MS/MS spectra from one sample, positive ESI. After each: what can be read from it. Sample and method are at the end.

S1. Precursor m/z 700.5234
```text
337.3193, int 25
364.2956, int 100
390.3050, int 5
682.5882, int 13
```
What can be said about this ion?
Composition C39H75NO7P+; not identified further. Class: Glycerophospholipids. This scan alone may not settle the call. Eluted at 55.8 min.

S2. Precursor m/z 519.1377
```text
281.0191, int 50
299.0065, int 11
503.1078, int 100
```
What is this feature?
Likely siloxane background ion. This scan alone may not settle the call. Eluted at 55.7 min.

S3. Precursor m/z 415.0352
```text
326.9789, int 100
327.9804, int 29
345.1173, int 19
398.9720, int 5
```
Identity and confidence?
Likely inorganic or metal-containing ion. This scan alone may not settle the call. Eluted at 55.6 min.

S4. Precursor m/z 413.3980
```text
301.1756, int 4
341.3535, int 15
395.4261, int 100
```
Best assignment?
Best ion formula, uncertain: C26H53O3+. This scan alone may not settle the call. Much of the strong signal is not assigned to this ion. Eluted at 54.6 min.

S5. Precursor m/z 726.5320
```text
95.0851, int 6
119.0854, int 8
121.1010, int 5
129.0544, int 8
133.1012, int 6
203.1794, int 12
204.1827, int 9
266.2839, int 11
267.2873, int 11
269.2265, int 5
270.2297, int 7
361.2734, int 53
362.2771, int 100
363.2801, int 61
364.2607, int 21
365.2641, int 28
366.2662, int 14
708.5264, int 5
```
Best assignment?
Best ion formula, uncertain: C41H75NO7P+. What was isolated is the M+2 isotope of that ion. Eluted at 55.4 min.

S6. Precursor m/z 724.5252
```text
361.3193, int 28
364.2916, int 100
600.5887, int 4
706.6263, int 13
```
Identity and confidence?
Best ion formula, uncertain: C41H75NO7P+. This scan alone may not settle the call. Eluted at 56.2 min.

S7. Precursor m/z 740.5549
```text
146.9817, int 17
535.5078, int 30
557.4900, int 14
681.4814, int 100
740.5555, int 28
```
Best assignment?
Tentatively the lipid PC O-32:1 (C40H80NO7P, [M+Na]+). Eluted at 55.2 min.

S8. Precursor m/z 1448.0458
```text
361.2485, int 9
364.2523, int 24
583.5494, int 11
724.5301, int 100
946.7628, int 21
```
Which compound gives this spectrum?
Best ion formula, uncertain: C82H149N2O14P2+. Another ion of the same compound would help confirm this. Much of the strong signal is not assigned to this ion. Eluted at 55.5 min.

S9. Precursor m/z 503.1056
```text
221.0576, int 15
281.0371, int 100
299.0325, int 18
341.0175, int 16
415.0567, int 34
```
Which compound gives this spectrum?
Likely siloxane background ion. This scan alone may not settle the call. Eluted at 55.6 min.

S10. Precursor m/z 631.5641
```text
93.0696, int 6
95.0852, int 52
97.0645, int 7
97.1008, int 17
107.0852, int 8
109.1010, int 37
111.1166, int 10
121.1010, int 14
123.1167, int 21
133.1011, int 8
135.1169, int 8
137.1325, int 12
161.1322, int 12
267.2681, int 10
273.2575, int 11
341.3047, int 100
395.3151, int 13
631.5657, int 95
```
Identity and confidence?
Likely formula C41H76O5 ([M+H-H2O]+, ion C41H75O4+). Class: Glycerolipids. Eluted at 54.4 min.

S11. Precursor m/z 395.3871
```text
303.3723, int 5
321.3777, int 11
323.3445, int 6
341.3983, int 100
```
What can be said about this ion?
Best ion formula, uncertain: C26H51O2+. This scan alone may not settle the call. Much of the strong signal is not assigned to this ion. Eluted at 54.5 min.

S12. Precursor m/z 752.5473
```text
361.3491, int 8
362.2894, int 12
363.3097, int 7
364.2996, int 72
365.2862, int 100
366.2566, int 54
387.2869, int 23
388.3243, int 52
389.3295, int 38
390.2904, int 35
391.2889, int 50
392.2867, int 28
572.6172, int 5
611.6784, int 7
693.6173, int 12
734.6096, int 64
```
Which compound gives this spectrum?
Best ion formula, uncertain: C43H77NO7P+. What was isolated is the M+2 isotope of that ion. Eluted at 55.7 min.

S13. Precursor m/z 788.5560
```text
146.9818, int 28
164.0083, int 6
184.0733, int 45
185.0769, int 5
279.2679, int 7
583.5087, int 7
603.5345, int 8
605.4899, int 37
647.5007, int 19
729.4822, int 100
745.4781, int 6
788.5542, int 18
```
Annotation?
Likely the lipid PC O-36:5 (C44H80NO7P, [M+Na]+). Eluted at 55.1 min.

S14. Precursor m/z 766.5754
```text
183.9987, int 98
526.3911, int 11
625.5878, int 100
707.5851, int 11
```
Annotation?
Best ion formula, uncertain: C44H81NO7P+. This scan alone may not settle the call. Eluted at 55.3 min.

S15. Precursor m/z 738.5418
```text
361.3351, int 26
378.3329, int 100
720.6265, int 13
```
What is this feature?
Composition C42H77NO7P+; not identified further. This scan alone may not settle the call. Eluted at 56.5 min.

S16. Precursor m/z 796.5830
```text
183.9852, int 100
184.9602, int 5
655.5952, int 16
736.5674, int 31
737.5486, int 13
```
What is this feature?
Best ion formula, uncertain: C45H83NO8P+. This scan alone may not settle the call. Much of the strong signal is not assigned to this ion. Eluted at 54.9 min.

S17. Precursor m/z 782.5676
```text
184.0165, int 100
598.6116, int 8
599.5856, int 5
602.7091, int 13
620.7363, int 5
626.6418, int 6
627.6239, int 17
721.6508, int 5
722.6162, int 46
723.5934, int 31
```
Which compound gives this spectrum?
Best ion formula, uncertain: C44H81NO8P+. This scan alone may not settle the call. Much of the strong signal is not assigned to this ion. Eluted at 54.7 min.

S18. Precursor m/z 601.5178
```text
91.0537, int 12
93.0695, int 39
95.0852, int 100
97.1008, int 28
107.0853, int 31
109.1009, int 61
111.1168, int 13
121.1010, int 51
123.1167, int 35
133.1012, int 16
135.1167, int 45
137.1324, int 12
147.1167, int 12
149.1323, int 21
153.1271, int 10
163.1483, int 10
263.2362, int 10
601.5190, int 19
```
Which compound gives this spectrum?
Likely formula C39H70O5 ([M+H-H2O]+, ion C39H69O4+). Eluted at 54.6 min.

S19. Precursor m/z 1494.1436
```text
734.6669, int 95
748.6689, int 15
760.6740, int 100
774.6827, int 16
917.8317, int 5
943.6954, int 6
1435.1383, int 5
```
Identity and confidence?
Best ion formula, uncertain: C80H164N2NaO16P2+. Another ion of the same compound would help confirm this. Much of the strong signal is not assigned to this ion. Eluted at 55.4 min.

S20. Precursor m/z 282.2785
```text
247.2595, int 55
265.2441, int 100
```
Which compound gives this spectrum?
Best ion formula, uncertain: C18H36NO+. Much of the strong signal is not assigned to this ion. Eluted at 56.6 min.

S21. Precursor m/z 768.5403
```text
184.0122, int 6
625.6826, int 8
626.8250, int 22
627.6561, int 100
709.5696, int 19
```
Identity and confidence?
Best ion formula, uncertain: C43H77NO8P+. What was isolated is the M+2 isotope of that ion. Eluted at 54.0 min.

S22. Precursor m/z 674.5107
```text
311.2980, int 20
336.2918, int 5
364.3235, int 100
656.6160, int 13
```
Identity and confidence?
Best ion formula, uncertain: C37H73NO7P+. Eluted at 55.0 min.

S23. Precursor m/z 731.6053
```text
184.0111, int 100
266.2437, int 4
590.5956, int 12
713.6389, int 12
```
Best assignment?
Composition C41H84N2O6P+; not identified further. Eluted at 55.0 min.

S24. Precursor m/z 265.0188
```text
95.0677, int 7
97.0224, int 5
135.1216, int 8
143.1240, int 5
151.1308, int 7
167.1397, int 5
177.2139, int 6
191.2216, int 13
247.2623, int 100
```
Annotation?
Likely inorganic or metal-containing ion. This scan alone may not settle the call. Eluted at 55.7 min.

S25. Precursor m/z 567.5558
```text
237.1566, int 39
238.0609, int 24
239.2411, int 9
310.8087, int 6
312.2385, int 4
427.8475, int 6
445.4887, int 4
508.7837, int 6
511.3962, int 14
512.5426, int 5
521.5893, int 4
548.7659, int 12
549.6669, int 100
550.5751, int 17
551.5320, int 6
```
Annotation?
Likely inorganic or metal-containing ion. This scan alone may not settle the call. Eluted at 54.4 min.

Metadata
Organism: Homo sapiens
MS platform: LTQ Orbitrap Velos
Time: 7 hours
Treatment: MERS-CoV delta4b mutant infection
Method: lipidomics, positive mode
Material: Calu-3 2B4 cells
Data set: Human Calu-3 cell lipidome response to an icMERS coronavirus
